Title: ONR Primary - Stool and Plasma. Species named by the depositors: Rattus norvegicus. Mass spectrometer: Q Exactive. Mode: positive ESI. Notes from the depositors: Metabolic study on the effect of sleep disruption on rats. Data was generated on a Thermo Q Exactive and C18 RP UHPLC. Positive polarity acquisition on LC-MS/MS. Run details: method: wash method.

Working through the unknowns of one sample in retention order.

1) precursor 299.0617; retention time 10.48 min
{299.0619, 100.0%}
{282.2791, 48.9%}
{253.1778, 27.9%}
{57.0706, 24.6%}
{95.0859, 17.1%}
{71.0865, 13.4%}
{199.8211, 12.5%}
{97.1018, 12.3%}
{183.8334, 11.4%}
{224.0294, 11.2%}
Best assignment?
Mass differences fit C2H5NO2 to 224.0294. Fragments with one fitting formula: 97.1018 C7H13+, 95.0859 C7H11+, 57.0706 C4H9+.

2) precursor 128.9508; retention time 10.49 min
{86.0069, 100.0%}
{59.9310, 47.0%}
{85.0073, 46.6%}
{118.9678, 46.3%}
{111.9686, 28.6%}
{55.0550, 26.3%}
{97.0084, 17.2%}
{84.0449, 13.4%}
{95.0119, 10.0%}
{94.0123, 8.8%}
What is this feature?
No annotation.

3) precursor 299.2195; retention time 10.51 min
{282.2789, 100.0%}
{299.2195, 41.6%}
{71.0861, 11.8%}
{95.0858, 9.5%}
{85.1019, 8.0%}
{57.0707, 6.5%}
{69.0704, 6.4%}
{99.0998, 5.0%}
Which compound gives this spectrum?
Fragments with one fitting formula: 95.0858 C7H11+, 85.1019 C6H13+, 71.0861 C5H11+, 69.0704 C5H9+.
